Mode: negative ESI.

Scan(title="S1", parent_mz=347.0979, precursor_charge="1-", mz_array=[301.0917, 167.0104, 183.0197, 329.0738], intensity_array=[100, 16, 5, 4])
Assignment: Tentative composition C14H19O10-. tR 1700 s. CE 35.
Peaks:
  301.0917 = C13H17O8- loss of CH2O2

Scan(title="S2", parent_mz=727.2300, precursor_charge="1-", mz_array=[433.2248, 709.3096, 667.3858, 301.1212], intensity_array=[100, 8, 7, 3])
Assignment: Candidate ion formulas, none certain: C40H40O11P-, score 0.27. tR 1715 s. CE 35.

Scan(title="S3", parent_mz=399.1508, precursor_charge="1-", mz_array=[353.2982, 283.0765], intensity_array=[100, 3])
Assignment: Tentative composition C15H27O12-. Some main peaks are unassigned, so the spectrum may be mixed. tR 1726 s. CE 35.

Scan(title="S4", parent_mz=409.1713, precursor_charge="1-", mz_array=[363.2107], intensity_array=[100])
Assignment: Tentative composition C17H29O11-. This scan alone may not settle the call. Some main peaks are unassigned, so the spectrum may be mixed. tR 1755 s. CE 35.

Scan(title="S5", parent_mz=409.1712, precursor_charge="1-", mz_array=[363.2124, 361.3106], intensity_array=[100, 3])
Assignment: Composition C17H29O11-; not identified further. This scan alone may not settle the call. Some main peaks are unassigned, so the spectrum may be mixed. tR 1757 s. CE 35.

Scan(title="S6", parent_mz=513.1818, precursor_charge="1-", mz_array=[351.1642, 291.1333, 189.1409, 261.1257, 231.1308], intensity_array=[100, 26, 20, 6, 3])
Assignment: Composition C20H33O15-; not identified further. This scan alone may not settle the call. tR 1759 s. CE 35.

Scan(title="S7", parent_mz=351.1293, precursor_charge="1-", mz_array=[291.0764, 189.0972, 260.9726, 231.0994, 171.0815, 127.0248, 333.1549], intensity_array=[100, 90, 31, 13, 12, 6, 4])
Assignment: Tentative composition C14H23O10-. This scan alone may not settle the call. Some main peaks are unassigned, so the spectrum may be mixed. tR 1760 s. CE 35.

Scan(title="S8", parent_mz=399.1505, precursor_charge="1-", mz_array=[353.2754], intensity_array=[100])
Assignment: Composition C15H27O12-; not identified further. This scan alone may not settle the call. Some main peaks are unassigned, so the spectrum may be mixed. tR 1762 s. CE 35.

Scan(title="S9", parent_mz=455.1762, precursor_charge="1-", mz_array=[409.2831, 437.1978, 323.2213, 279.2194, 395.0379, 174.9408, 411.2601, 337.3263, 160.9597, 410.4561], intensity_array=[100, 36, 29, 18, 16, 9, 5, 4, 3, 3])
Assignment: Tentative composition C18H31O13-. This ion alone may not settle the call. Some main peaks are unassigned, so the spectrum may be mixed. tR 1765 s. CE 35.

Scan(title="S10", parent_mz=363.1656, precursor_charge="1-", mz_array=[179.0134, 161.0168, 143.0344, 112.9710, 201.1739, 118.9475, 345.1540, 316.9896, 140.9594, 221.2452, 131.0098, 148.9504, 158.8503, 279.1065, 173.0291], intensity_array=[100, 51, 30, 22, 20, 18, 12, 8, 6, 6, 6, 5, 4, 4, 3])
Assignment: Tentative composition C16H27O9-. This ion alone may not settle the call. tR 1769 s. CE 35.
Peaks:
  143.0344 = C6H7O4-

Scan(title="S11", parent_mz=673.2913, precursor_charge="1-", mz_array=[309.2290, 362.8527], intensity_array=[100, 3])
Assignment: Candidate ion formulas, none certain: C32H51O11P2-, score 0.49. tR 1771 s. CE 35.

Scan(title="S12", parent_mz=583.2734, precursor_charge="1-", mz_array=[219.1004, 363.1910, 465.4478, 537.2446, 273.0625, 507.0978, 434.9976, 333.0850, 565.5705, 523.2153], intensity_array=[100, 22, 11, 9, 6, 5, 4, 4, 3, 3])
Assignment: Not annotated. tR 1773 s. CE 35.

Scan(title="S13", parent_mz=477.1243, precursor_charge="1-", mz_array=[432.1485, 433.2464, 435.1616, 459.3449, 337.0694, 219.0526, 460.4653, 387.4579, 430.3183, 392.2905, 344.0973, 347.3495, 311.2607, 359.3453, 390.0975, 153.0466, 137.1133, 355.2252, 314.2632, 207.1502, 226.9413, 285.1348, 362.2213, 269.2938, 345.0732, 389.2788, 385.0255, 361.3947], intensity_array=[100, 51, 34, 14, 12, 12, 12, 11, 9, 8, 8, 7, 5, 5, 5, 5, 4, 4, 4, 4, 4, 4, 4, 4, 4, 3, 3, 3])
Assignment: Tentative composition C19H25O14-. This ion alone may not settle the call. Some main peaks are unassigned, so the spectrum may be mixed. tR 1783 s. CE 35.

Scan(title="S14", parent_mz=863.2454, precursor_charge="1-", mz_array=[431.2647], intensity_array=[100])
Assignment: Ion C36H47O24-, likely [2M-H]- of C18H24O12; structure open. This ion alone may not settle the call. tR 1784 s. CE 35.
Peaks:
  431.2647 = C22H39O8-

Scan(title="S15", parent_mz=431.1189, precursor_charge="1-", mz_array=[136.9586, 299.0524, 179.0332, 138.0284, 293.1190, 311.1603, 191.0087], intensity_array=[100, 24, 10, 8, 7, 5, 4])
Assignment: Composition C18H23O12-; not identified further. This scan alone may not settle the call. Some main peaks are unassigned, so the spectrum may be mixed. tR 1785 s. CE 35.

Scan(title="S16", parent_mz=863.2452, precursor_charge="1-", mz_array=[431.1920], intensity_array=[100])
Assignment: Ion C36H47O24-, likely [2M-H]- of C18H24O12; structure open. This ion alone may not settle the call. tR 1787 s. CE 35.
Peaks:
  431.1920 = C20H31O10-

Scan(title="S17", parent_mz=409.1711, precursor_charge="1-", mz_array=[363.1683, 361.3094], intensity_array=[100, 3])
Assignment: Tentative composition C17H29O11-. This scan alone may not settle the call. tR 1791 s. CE 35.

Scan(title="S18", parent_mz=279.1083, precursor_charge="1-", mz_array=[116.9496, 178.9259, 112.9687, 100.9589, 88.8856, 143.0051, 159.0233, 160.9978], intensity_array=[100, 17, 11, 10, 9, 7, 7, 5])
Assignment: Composition C11H19O8-; not identified further. This scan alone may not settle the call. Some main peaks are unassigned, so the spectrum may be mixed. tR 1795 s. CE 35.

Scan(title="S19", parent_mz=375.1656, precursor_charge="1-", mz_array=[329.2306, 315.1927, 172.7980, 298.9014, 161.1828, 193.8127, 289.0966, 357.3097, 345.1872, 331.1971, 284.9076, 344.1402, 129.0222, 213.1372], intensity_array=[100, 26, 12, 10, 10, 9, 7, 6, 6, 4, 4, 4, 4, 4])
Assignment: Tentative composition C17H27O9-. Some main peaks are unassigned, so the spectrum may be mixed. tR 1810 s. CE 35.

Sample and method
Listed for the study as a whole: Petroselinum crispum, blank sample
Mass spectrometer: LTQ-FT (Thermo Fisher Scientific)
Run details: cultivar: Paramount; organism: Petroselinum crispum; treatment: cultivation shelf grown, 15N labeled; tissue: shoot
Project: LC-MS analysis of parsley
